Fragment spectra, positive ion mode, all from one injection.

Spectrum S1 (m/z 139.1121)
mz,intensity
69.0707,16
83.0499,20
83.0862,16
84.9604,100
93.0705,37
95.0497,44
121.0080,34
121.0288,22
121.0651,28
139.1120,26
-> Composition C9H15O+; not identified further. RT = 8.1 min

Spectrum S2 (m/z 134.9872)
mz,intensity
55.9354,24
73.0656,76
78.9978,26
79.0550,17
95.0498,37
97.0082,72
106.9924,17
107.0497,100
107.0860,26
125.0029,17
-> Likely inorganic or metal-containing ion. A better scan would help confirm this. RT = 8.1 min

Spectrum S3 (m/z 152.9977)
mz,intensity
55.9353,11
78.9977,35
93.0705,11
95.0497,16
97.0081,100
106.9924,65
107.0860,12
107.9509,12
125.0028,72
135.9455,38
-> Likely iron adduct ion: FeC4H10ONa+. RT = 8.1 min

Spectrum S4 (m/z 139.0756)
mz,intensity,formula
69.0708,20,C5H9+ (C3H2O2 lost)
83.0499,18,C5H7O+ (C3H4O lost)
83.0862,16,C6H11+ (C2O2 lost)
84.9604,100,
93.0705,41,C7H9+ (CH2O2 lost)
95.0498,39,C6H7O+ (C2H4O lost)
121.0081,35,
121.0288,18,
121.0652,28,C8H9O+ (H2O lost)
139.0757,18,precursor
-> C8H11O2+; most likely C8H10O2 as [M+H]+. No structure assigned. RT = 8.1 min.
Structure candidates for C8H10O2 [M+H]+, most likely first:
2-Phenoxyethanol, OCCOc1ccccc1 (0.12)
4-Hydroxyphenylethanol, OCCc1ccc(O)cc1 (0.08)
not listed (0.80)

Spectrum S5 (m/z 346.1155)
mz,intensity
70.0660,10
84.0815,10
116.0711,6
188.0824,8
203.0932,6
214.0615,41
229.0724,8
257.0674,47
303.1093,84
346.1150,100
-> Losses from the precursor: HNCO to 303.1093. Low-mass fragments fit 116.0711 C5H10NO2+, 84.0815 C5H10N+, 70.0660 C4H8N+. No confident formula. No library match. RT = 8.1 min

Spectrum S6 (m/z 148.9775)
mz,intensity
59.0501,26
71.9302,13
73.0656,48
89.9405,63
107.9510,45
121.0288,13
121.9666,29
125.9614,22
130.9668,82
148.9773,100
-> Likely iron adduct ion: FeC2H7NO3+. RT = 8.1 min

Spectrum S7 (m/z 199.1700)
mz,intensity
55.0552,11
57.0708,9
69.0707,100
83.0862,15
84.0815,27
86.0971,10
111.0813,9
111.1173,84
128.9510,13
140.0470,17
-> Low-mass fragments fit 111.1173 C8H15+, 111.0813 C7H11O+, 83.0862 C6H11+, 69.0707 C5H9+, 57.0708 C4H9+, 55.0552 C4H7+. No confident formula. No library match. RT = 8.2 min

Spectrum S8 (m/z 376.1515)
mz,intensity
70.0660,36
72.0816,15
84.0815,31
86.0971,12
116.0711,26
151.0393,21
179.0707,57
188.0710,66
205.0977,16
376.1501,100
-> Tentative formulas, best first: C18H22N3O6+ (100% of fragment height). The first would be C18H21N3O6 as [M+H]+. Under C18H22N3O6+: peaks explained: 205.0977 C11H13N2O2+, 188.0710 C11H10NO2+, 179.0707 C10H11O3+, 151.0393 C8H7O3+, 116.0711 C5H10NO2+, 86.0971 C5H12N+, 84.0815 C5H10N+, 72.0816 C4H10N+, 70.0660 C4H8N+. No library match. RT = 8.2 min

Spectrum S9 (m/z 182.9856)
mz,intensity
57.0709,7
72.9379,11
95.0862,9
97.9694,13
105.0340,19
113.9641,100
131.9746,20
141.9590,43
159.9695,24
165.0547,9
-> Likely iron adduct ion: FeC5H7N2O2+. RT = 8.2 min

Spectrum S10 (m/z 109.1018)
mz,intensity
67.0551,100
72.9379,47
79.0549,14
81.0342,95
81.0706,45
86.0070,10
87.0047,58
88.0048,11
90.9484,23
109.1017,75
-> Composition C8H13+; not identified further. RT = 8.2 min

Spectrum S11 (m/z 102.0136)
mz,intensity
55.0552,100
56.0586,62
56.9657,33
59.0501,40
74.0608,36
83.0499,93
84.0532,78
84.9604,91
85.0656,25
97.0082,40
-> No confident formula. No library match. RT = 8.2 min

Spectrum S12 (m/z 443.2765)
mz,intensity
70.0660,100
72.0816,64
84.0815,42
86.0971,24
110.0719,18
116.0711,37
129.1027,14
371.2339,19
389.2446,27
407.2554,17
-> Losses from the precursor: 2 H2O to 407.2554, 3 H2O to 389.2446. Low-mass fragments fit 116.0711 C5H10NO2+, 86.0971 C5H12N+, 84.0815 C5H10N+, 72.0816 C4H10N+, 70.0660 C4H8N+. Possible markers: 86.0971 (leucine or isoleucine immonium), 84.0815 (lysine or pipecolate immonium), 70.0660 (proline immonium). Tentative formulas, best first: C22H39N2O7+ (91% of fragment height). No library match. RT = 8.2 min

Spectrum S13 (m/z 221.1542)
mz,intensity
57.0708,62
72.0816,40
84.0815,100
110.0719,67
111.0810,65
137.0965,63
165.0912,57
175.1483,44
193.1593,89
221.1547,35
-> Possibly a dimer of the ion at 111.0810. Losses from the precursor: CO to 193.1593, CH2O2 to 175.1483, C4H8 to 165.0912. Low-mass fragments fit 111.0810 C7H11O+, 84.0815 C5H10N+, 72.0816 C4H10N+, 57.0708 C4H9+. Possible markers: 84.0815 (lysine or pipecolate immonium). No confident formula. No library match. RT = 8.2 min

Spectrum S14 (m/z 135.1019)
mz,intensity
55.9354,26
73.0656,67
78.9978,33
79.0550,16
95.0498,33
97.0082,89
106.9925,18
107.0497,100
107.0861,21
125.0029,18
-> C6H15O3+; most likely C6H14O3 as [M+H]+. No structure assigned. Much of the strong signal is not assigned to this ion. RT = 8.2 min

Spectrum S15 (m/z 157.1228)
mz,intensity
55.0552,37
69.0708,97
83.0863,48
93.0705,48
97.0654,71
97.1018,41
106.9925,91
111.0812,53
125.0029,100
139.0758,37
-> Losses from the precursor: C2H6O to 111.0812, C2H4O2 to 97.1018. Low-mass fragments fit 111.0812 C7H11O+, 97.1018 C7H13+, 97.0654 C6H9O+, 83.0863 C6H11+, 69.0708 C5H9+, 55.0552 C4H7+. No confident formula. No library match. RT = 8.2 min

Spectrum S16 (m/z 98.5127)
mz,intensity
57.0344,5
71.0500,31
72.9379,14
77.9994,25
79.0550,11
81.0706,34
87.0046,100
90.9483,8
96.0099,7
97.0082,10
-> No confident formula. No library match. RT = 8.2 min

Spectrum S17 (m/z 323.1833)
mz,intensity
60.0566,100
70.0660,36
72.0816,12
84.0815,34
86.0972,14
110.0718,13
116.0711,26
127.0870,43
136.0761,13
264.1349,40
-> Low-mass fragments fit 116.0711 C5H10NO2+, 86.0972 C5H12N+, 84.0815 C5H10N+, 72.0816 C4H10N+, 70.0660 C4H8N+. Possible markers: 84.0815 (lysine or pipecolate immonium), 70.0660 (proline immonium). No confident formula. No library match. RT = 8.2 min

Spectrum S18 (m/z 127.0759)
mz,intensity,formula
57.0345,6,C3H5O+ (C4H6O lost)
67.0551,26,C5H7+ (C2H4O2 lost)
69.0707,25,C5H9+ (C2H2O2 lost)
71.0500,12,C4H7O+ (C3H4O lost)
81.0706,32,C6H9+ (CH2O2 lost)
85.0655,13,C5H9O+ (C2H2O lost)
109.0290,8,
109.0656,10,C7H9O+ (H2O lost)
109.1017,100,
127.0756,8,precursor
-> C7H11O2+; most likely C7H10O2 as [M+H]+. No structure assigned. RT = 8.2 min

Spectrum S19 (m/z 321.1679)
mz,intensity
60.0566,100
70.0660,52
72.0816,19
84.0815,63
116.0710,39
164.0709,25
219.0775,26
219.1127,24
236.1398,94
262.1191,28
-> Low-mass fragments fit 116.0710 C5H10NO2+, 84.0815 C5H10N+, 72.0816 C4H10N+, 70.0660 C4H8N+. Possible markers: 84.0815 (lysine or pipecolate immonium), 70.0660 (proline immonium). No confident formula. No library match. RT = 8.2 min

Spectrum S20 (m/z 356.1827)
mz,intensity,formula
70.0660,40,C4H8N+
84.0815,41,C5H10N+
110.0718,70,C5H8N3+
114.0666,84,C4H8N3O+
116.0710,29,C5H10NO2+
118.0867,56,C5H12NO2+
156.0771,71,C6H10N3O2+
221.0814,25,C12H13O4+
310.2130,100,
356.1830,34,precursor
-> C16H26N3O6+; most likely C16H25N3O6 as [M+H]+. No structure assigned. RT = 8.2 min

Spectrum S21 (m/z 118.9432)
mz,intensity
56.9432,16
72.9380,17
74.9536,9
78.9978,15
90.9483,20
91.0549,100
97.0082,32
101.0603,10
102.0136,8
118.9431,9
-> Likely iron adduct ion: FeCH3O3+. RT = 8.3 min

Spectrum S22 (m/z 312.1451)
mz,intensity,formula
70.0660,22,C4H8N+
72.0816,9,C4H10N+
84.0815,31,C5H10N+
86.0971,9,C5H12N+
101.0603,18,C5H9O2+
110.0717,9,
116.0711,19,C5H10NO2+
118.0867,100,C5H12NO2+
165.0550,20,C9H9O3+
195.0657,44,C10H11O4+
-> Best ion formula, uncertain: C15H22NO6+. RT = 8.3 min

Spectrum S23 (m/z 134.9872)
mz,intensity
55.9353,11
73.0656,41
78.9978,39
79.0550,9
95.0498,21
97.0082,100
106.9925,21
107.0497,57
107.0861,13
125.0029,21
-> Likely inorganic or metal-containing ion. A better scan would help confirm this. RT = 8.4 min

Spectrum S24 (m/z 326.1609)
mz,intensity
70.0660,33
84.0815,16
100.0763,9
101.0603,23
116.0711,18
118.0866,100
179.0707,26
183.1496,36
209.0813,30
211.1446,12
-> Low-mass fragments fit 118.0866 C5H12NO2+, 116.0711 C5H10NO2+, 101.0603 C5H9O2+, 100.0763 C5H10NO+, 84.0815 C5H10N+, 70.0660 C4H8N+. Possible markers: 84.0815 (lysine or pipecolate immonium), 70.0660 (proline immonium). No confident formula. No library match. RT = 8.4 min

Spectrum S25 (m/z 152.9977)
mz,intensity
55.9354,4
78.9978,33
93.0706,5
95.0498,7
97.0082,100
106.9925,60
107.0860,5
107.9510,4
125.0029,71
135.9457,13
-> Likely metal adduct ion. RT = 8.4 min

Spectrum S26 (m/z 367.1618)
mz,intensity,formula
70.0659,19,C4H8N+
72.0816,10,C4H10N+
84.0815,24,C5H10N+
86.0971,13,C5H12N+
110.0718,9,C5H8N3+
116.0710,13,C5H10NO2+
130.0867,8,C6H12NO2+
281.1501,100,C14H21N2O4+ (C2H2N2O2 lost)
324.1564,9,C15H22N3O5+ (HNCO lost)
350.1351,25,C16H20N3O6+ (NH3 lost)
-> Best ion formula, uncertain: C16H23N4O6+. RT = 8.4 min

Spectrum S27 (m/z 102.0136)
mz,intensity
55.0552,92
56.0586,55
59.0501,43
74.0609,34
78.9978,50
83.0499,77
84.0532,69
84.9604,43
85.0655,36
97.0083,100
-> No confident formula. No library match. RT = 8.5 min

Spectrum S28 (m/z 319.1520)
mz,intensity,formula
70.0651,7,C4H8N+
84.0815,9,C5H10N+
116.0710,4,C5H10NO2+
259.1195,9,C13H15N4O2+ (CH4N2O lost)
277.1298,100,C13H17N4O3+ (CH2N2 lost)
302.1253,51,C14H16N5O3+ (NH3 lost)
319.1523,62,precursor
-> Best ion formula, uncertain: C14H19N6O3+. A better scan would help confirm this. RT = 8.5 min

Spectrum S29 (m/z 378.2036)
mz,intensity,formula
70.0659,100,C4H8N+
72.0816,21,C4H10N+
84.0815,20,C5H10N+
86.0971,14,C5H12N+
116.0711,16,C5H10NO2+
120.0812,19,C8H10N+
136.0760,22,C8H10NO+
215.1395,87,C10H19N2O3+
231.0978,71,C9H15N2O5+
233.1290,16,C13H17N2O2+
-> [M+H]+ of C19H27N3O5; a weak lead is Tyr-Pro-Val, CC(C)C(NC(=O)C1CCCN1C(=O)C(N)Cc1ccc(O)cc1)C(=O)O or something close to it. RT = 8.5 min.
Structure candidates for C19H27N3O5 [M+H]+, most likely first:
Tyr-Pro-Val, CC(C)C(NC(=O)C1CCCN1C(=O)C(N)Cc1ccc(O)cc1)C(=O)O (0.36)
not listed (0.64)

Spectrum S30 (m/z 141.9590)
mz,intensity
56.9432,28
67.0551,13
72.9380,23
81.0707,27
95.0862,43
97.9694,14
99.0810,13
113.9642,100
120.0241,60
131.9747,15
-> Likely iron adduct ion: FeC3H4NO2+. RT = 8.5 min

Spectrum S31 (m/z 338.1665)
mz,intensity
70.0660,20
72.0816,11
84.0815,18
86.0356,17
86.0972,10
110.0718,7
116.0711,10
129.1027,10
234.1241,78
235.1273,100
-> Low-mass fragments fit 116.0711 C5H10NO2+, 86.0972 C5H12N+, 84.0815 C5H10N+, 72.0816 C4H10N+, 70.0660 C4H8N+. Possible markers: 84.0815 (lysine or pipecolate immonium), 70.0660 (proline immonium). No confident formula. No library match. RT = 8.6 min

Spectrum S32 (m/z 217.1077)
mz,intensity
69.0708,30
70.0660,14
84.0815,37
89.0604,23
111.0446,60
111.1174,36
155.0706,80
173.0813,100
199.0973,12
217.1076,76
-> Losses from the precursor: H2O to 199.0973. Low-mass fragments fit 111.1174 C8H15+, 111.0446 C6H7O2+, 89.0604 C4H9O2+, 84.0815 C5H10N+, 70.0660 C4H8N+, 69.0708 C5H9+. Possible markers: 89.0604 (polyethylene glycol unit), 84.0815 (lysine or pipecolate immonium). No confident formula. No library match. RT = 8.6 min

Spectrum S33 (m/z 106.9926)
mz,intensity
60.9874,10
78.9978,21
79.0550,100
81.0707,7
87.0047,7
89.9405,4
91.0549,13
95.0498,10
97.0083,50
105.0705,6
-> Losses from the precursor: CO to 78.9978. No confident formula. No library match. RT = 8.6 min

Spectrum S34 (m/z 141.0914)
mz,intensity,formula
57.0345,19,C3H5O+ (C5H8O lost)
67.0551,36,C5H7+ (C3H6O2 lost)
81.0706,53,C6H9+ (C2H4O2 lost)
95.0498,23,C6H7O+ (C2H6O lost)
95.0862,100,C7H11+ (CH2O2 lost)
99.0811,42,C6H11O+ (C2H2O lost)
113.9642,56,
123.0809,40,C8H11O+ (H2O lost)
126.9725,18,
141.0913,30,precursor
-> C8H13O2+; most likely C8H12O2 as [M+H]+. No structure assigned. RT = 8.6 min

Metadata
Organism: Mus musculus
Instrument: Q-Exactive
Study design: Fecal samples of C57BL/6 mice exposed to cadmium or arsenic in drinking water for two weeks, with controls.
Time: 2 weeks exposure
Material: feces
Medium: drinking water
Method: nanoLC Q-Exactive positive DDA
Strain: C57BL/6
Title: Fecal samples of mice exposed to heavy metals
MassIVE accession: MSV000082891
